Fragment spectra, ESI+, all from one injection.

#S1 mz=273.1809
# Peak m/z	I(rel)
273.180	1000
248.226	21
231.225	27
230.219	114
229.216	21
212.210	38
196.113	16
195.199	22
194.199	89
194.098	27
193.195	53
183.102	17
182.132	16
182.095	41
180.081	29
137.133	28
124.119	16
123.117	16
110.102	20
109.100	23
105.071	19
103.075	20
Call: Fragments with one fitting formula: 137.133 C10H17+, 123.117 C9H15+, 109.100 C8H13+. Retention time: 429 s.

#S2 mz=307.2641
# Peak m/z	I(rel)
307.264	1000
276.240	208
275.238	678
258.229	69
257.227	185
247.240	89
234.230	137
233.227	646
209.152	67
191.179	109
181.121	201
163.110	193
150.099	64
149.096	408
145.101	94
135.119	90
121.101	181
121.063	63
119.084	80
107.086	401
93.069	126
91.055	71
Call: A weak lead: FA 19:3 methyl ester, C20H34O2, [M+H]+. (p = 0.50). Retention time: 565 s.
Annotated peaks: 307.264 C20H35O2+ precursor; 275.238 C19H31O+; 257.227 C19H29+; 247.240 C18H31+; 233.227 C17H29+; 209.152 C13H21O2+; 191.179 C14H23+; 149.096 C10H13O+; 145.101 C11H13+; 121.101 C9H13+; 107.086 C8H11+; 93.069 C7H9+; 91.055 C7H7+

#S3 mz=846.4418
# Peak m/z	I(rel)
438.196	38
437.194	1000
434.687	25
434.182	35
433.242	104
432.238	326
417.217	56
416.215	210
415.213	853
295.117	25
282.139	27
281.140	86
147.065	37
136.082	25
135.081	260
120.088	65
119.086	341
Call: Tentative composition C48H64NO12+. This ion alone may not settle the call. (p = 0.72). Retention time: 231 s.
Annotated peaks: 437.194 C26H29O6+; 432.238 C24H34NO6+; 415.213 C24H31O6+; 281.140 C15H21O5+; 135.081 C9H11O+; 119.086 C9H11+

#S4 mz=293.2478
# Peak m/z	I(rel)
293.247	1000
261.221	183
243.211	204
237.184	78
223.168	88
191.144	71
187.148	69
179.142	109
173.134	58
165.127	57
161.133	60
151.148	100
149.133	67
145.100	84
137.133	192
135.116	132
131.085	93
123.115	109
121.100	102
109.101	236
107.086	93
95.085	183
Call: A weak lead: FA 18:3 methyl ester, C19H32O2, [M+H]+. (p = 0.55). Retention time: 541 s.
Annotated peaks: 293.247 C19H33O2+ precursor; 261.221 C18H29O+; 243.211 C18H27+; 237.184 C15H25O2+; 223.168 C14H23O2+; 191.144 C13H19O+; 179.142 C12H19O+; 165.127 C11H17O+; 161.133 C12H17+; 151.148 C11H19+; 149.133 C11H17+; 145.100 C11H13+; 137.133 C10H17+; 135.116 C10H15+; 131.085 C10H11+; 121.100 C9H13+; 109.101 C8H13+; 107.086 C8H11+; 95.085 C7H11+

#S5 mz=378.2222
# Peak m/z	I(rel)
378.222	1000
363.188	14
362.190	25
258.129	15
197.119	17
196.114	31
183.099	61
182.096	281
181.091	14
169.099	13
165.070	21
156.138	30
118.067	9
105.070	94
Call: [M+H]+ of C28H27N; best candidate, uncertain: 4-(1-phenylethyl)-N-[4-(1-phenylethyl)phenyl]aniline, CC(c1ccccc1)c1ccc(Nc2ccc(C(C)c3ccccc3)cc2)cc1. Class: Benzene and substituted derivatives. (p = 0.67). Retention time: 509 s.
Candidates for C28H27N [M+H]+, with the chance of each: 4-(1-phenylethyl)-N-[4-(1-phenylethyl)phenyl]aniline, CC(c1ccccc1)c1ccc(Nc2ccc(C(C)c3ccccc3)cc2)cc1 67%; other 33%
Annotated peaks: 378.222 C28H28N+ precursor; 362.190 C27H24N+; 182.096 C13H12N+; 165.070 C13H9+; 105.070 C8H9+

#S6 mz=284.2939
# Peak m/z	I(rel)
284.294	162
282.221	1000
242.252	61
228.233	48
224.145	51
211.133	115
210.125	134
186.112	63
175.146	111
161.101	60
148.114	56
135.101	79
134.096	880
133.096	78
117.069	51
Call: Tentative composition C18H38NO+. Retention time: 514 s.

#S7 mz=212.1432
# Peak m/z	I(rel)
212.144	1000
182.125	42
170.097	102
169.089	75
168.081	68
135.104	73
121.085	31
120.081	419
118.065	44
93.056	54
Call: [M+H]+ of C15H17N; best candidate, uncertain: N-phenyl-4-propan-2-ylaniline, CC(C)c1ccc(Nc2ccccc2)cc1. Class: Benzene and substituted derivatives. (p = 0.66). Retention time: 376 s.
Candidates for C15H17N [M+H]+, with the chance of each: N-phenyl-4-propan-2-ylaniline, CC(C)c1ccc(Nc2ccccc2)cc1 66%; other 34%
Annotated peaks: 212.144 C15H18N+ precursor; 170.097 C12H12N+; 169.089 C12H11N+•; 168.081 C12H10N+; 135.104 C9H13N+•; 120.081 C8H10N+; 118.065 C8H8N+; 93.056 C6H7N+•

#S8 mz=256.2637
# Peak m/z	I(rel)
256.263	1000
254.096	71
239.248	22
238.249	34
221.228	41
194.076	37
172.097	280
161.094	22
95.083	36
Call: Tentative composition C16H34NO+. Retention time: 560 s.

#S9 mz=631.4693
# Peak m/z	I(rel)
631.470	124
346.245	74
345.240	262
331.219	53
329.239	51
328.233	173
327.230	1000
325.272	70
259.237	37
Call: Tentative composition C40H64NaO4+. (p = 0.72). Retention time: 484 s.

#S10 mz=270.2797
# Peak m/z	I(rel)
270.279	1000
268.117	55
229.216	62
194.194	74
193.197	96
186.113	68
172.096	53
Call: Tentative composition C17H36NO+. Retention time: 523 s.

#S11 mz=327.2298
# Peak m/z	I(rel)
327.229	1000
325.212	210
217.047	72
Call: Tentative composition C20H32NaO2+. This scan alone may not settle the call. Retention time: 450 s.

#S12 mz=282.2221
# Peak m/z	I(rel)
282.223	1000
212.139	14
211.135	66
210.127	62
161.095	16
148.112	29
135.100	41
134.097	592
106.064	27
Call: [M+H]+ of C20H27N; best candidate, uncertain: N-phenyl-4-(2,4,4-trimethylpentan-2-yl)aniline, CC(C)(C)CC(C)(C)c1ccc(Nc2ccccc2)cc1. Class: Benzene and substituted derivatives. (p = 0.57). Retention time: 508 s.
Candidates for C20H27N [M+H]+, with the chance of each: N-phenyl-4-(2,4,4-trimethylpentan-2-yl)aniline, CC(C)(C)CC(C)(C)c1ccc(Nc2ccccc2)cc1 57%; DBDPA, CC(C)(C)c1ccc(Nc2ccc(C(C)(C)C)cc2)cc1 10%; 4-(2-methylheptan-2-yl)-N-phenylaniline, CCCCCC(C)(C)c1ccc(Nc2ccccc2)cc1 6%; other 27%
Annotated peaks: 282.223 C20H28N+ precursor; 211.135 C15H17N+•; 210.127 C15H16N+; 148.112 C10H14N+; 134.097 C9H12N+; 106.064 C7H8N+

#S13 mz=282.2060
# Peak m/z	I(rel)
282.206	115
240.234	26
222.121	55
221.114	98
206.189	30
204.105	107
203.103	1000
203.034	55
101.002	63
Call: The ion is C16H28NO3+. This scan alone may not settle the call. Much of the strong signal is not assigned to this ion. Retention time: 196 s.

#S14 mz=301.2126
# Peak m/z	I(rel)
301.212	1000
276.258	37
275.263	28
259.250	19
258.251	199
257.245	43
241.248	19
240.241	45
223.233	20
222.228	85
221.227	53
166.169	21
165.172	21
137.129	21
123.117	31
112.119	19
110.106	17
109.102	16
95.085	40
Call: Fragments with one fitting formula: 123.117 C9H15+, 109.102 C8H13+. Retention time: 501 s.

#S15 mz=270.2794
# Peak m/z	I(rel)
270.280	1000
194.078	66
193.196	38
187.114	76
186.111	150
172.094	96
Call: Tentative composition C17H36NO+. Retention time: 575 s.

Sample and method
Organism: Cyanobacteria
MS platform: maXis
Title: Cyanobacteria Plate 32 33 34
Accession: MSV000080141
